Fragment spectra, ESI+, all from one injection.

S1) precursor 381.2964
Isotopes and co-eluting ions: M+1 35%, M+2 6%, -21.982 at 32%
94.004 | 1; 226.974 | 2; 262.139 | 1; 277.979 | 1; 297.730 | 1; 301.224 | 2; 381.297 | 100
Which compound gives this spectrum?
Best ion formula, uncertain: C21H42NaO4+. This scan alone may not settle the call. Retention time: 270 s. CE 25.

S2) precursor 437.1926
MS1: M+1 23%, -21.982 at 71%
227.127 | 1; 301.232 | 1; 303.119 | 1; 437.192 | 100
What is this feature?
Best ion formula, uncertain: C24H30NaO6+. This scan alone may not settle the call. Retention time: 263 s. CE 25.

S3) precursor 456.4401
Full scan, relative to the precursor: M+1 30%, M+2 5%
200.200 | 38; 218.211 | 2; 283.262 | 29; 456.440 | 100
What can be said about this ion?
Best ion formula, uncertain: C28H58NO3+. This scan alone may not settle the call. Estimated probability 0.70. Retention time: 273 s. CE 25.

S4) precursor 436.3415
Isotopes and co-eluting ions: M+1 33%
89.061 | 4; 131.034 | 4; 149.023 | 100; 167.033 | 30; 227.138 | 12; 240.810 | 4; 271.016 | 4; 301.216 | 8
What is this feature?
Assigned ions: 167.033 C8H7O4+, 149.023 C8H5O3+, 131.034 C5H7O4+. C26H46NO4+; most likely C26H42O4 as [M+NH4]+. No structure assigned. Class: Benzene and substituted derivatives. Estimated probability 0.80. Retention time: 271 s. CE 25.
Possible structures for C26H42O4 [M+NH4]+ (probability): Dinonyl phthalate, CCCCCCCCCOC(=O)c1ccccc1C(=O)OCCCCCCCCC, p=0.10; dinonan-2-yl benzene-1,3-dicarboxylate, CCCCCCCC(C)OC(=O)c1cccc(C(=O)OC(C)CCCCCCC)c1, p=0.03; Di(2,6-dimethyl-4-heptyl) phthalate, CC(C)CC(CC(C)C)OC(=O)c1ccccc1C(=O)OC(CC(C)C)CC(C)C, p=0.03; something else, p=0.84

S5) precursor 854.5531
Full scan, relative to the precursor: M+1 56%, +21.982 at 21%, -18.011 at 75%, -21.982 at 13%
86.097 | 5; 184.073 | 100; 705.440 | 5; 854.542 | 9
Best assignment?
Best ion formula, uncertain: C46H81NO11P+. Estimated probability 0.72. Retention time: 263 s. CE 25.

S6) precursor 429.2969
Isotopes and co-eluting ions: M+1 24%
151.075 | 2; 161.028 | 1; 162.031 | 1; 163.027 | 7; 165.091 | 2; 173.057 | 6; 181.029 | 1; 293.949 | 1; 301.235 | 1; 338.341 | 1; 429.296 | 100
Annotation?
Best ion formula, uncertain: C25H42NaO4+. This ion alone may not settle the call. Retention time: 267 s. CE 25.

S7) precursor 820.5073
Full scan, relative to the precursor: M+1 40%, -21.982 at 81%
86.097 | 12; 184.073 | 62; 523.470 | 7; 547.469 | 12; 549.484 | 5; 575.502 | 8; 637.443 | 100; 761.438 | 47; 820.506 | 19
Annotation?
Assigned ions: 761.438 C40H67NaO10P+, 547.469 C33H64NaO4+, 523.470 C31H64NaO4+, 86.097 C5H12N+. Best ion formula, uncertain: C43H76NNaO10P+. Class: Glycerophospholipids. Estimated probability 0.67. Retention time: 253 s. CE 25.
Possible structures for C43H76NO10P [M+Na]+ (probability): CCCCCCCCCCCCCCC(=O)OCC(COP(=O)([O-])OCC[N+](C)(C)C)OC(=O)CCCC=CCC1C=CC(=O)C1C=CC(O)CCCCC, p=0.08; CCCCCCCCCCCCCCC(=O)OC(COC(=O)CCCC=CCC1C=CC(=O)C1C=CC(O)CCCCC)COP(=O)([O-])OCC[N+](C)(C)C, p=0.05; something else, p=0.87

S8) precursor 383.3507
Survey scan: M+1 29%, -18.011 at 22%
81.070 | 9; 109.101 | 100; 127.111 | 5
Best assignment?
C24H47O3+; most likely C24H46O3 as [M+H]+. No structure assigned. Class: Fatty Acyls. Estimated probability 0.89. Retention time: 251 s. CE 25.

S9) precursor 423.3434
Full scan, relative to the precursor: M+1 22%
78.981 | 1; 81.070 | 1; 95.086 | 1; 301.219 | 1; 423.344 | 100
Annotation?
Best ion formula, uncertain: C24H48NaO4+. This scan alone may not settle the call. Retention time: 251 s. CE 25.

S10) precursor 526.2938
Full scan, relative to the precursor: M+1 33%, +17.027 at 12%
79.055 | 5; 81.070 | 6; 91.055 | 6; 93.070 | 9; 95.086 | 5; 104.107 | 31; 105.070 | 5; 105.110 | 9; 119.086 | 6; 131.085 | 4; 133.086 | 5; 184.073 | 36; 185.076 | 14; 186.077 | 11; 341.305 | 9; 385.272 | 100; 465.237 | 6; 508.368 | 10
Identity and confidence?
Best ion formula, uncertain: C27H45NO7P+. Retention time: 263 s. CE 25.

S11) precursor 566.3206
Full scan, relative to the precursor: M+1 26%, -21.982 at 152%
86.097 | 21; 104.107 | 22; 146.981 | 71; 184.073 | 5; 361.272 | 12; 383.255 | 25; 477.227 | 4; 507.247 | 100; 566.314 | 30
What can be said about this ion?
C28H50NNaO7P+; most likely C28H50NO7P as [M+Na]+. No structure assigned. Class: Glycerophospholipids. Estimated probability 0.95. Retention time: 257 s. CE 25.

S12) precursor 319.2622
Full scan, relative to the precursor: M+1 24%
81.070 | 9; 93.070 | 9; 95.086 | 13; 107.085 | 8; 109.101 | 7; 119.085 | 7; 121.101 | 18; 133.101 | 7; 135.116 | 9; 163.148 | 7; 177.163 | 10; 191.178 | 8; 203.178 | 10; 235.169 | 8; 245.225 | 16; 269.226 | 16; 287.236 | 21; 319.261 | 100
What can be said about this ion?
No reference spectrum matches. No formula scored well. Fragments with one fitting formula: 121.101 C9H13+, 107.085 C8H11+, 95.086 C7H11+, 93.070 C7H9+, 81.070 C6H9+. Retention time: 252 s. CE 25.

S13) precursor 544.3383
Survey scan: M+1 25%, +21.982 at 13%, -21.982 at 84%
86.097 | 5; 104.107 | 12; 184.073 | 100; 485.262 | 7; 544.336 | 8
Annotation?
Probably LPC 20:4, C28H50NO7P, as [M+H]+. Estimated probability 0.90. Retention time: 263 s. CE 25.

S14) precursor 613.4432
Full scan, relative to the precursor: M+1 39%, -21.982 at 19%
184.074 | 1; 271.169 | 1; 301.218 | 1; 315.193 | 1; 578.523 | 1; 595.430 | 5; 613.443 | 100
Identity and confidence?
Best ion formula, uncertain: C36H62NaO6+. This scan alone may not settle the call. Retention time: 259 s. CE 25.

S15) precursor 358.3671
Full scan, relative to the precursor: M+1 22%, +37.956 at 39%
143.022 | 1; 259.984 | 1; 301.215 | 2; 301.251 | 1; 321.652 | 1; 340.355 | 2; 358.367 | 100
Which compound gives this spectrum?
Composition C22H48NO2+; not identified further. This scan alone may not settle the call. Retention time: 266 s. CE 25.

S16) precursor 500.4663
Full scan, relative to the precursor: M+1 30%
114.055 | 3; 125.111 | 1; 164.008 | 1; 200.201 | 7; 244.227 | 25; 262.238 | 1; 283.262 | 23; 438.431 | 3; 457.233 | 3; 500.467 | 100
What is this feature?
C30H62NO4+; most likely C30H61NO4 as [M+H]+. No structure assigned. Estimated probability 0.73. Retention time: 258 s. CE 25.
Possible structures for C30H61NO4 [M+H]+ (probability): CCCCCCCCCCCCCCCC(=O)OCCN(CCCCCCCC)CCOCCO (in silico), p=0.20; something else, p=0.80

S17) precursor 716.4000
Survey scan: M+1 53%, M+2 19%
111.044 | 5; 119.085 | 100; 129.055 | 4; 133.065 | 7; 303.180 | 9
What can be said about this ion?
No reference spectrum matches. Tentative formulas, best first: C39H58NO11+ (83% of fragment height). If right, neutral C39H54O11, [M+NH4]+. Assuming C39H58NO11+: assigned ions: 303.180 C15H27O6+, 119.085 C9H11+. Retention time: 268 s. CE 25.

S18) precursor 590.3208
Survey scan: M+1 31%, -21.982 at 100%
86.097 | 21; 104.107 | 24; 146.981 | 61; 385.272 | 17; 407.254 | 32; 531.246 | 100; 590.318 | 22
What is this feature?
Main product ions: 407.254 C18H41NaO6P+, 146.981 C2H5NaO4P+, 104.107 C5H14NO+, 86.097 C5H12N+. Composition C30H50NNaO7P+; not identified further. Class: Glycerophospholipids. Estimated probability 0.97. Retention time: 256 s. CE 25.

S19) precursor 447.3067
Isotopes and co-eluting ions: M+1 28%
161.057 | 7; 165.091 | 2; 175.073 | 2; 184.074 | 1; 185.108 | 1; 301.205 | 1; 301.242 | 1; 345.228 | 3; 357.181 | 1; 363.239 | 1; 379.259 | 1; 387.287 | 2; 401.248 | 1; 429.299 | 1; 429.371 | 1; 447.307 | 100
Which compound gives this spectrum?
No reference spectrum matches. No formula scored well. Mass differences fit H2O to 429.299, C2H4O2 to 387.287. Retention time: 248 s. CE 25.

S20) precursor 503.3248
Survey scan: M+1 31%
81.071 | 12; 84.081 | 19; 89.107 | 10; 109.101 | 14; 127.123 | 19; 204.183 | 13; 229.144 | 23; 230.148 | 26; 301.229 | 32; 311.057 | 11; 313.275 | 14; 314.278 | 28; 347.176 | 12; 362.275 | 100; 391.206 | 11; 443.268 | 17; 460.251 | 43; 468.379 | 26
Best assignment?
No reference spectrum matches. No formula scored well. Fragments with one fitting formula: 127.123 C7H15N2+, 109.101 C8H13+, 89.107 C4H13N2+, 84.081 C5H10N+, 81.071 C6H9+. Retention time: 263 s. CE 25.

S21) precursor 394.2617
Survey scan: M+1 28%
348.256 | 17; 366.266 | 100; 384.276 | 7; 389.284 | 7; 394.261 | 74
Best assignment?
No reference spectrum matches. Tentative formulas, best first: C19H40NO5S+ (46% of fragment height). Retention time: 251 s. CE 25.

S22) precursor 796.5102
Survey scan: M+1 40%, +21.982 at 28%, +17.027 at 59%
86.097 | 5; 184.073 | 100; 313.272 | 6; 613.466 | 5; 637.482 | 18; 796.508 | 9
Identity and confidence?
Tentatively the lipid PE 38:6;O2 (C43H74NO10P, [M+H]+). Estimated probability 0.60. Retention time: 261 s. CE 25.

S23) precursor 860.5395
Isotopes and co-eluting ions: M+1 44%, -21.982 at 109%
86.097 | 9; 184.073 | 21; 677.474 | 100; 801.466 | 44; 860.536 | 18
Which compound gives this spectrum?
Probably PC 38:6;O2, C46H80NO10P, as [M+Na]+. Estimated probability 0.74. Retention time: 248 s. CE 25.

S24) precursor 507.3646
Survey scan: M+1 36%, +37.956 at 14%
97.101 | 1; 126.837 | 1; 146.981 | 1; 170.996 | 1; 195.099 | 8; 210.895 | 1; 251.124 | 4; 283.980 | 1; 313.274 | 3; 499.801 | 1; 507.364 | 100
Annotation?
Best ion formula, uncertain: C28H52NaO6+. Retention time: 262 s. CE 25.

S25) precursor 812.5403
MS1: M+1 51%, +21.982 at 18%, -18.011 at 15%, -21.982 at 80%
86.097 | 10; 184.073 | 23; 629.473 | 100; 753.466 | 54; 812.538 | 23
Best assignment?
Probably PC 34:2;O2, C42H80NO10P, as [M+Na]+. This ion alone may not settle the call. Estimated probability 0.87. Retention time: 257 s. CE 25.

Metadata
Mass spectrometer: Thermo Q Exactive Plus Orbitrap
Study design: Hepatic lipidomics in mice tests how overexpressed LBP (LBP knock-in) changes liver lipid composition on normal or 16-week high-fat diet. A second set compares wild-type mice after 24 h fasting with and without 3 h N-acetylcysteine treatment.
Run type: pooled QC
Method: positive mode, reversed phase C18
Sample: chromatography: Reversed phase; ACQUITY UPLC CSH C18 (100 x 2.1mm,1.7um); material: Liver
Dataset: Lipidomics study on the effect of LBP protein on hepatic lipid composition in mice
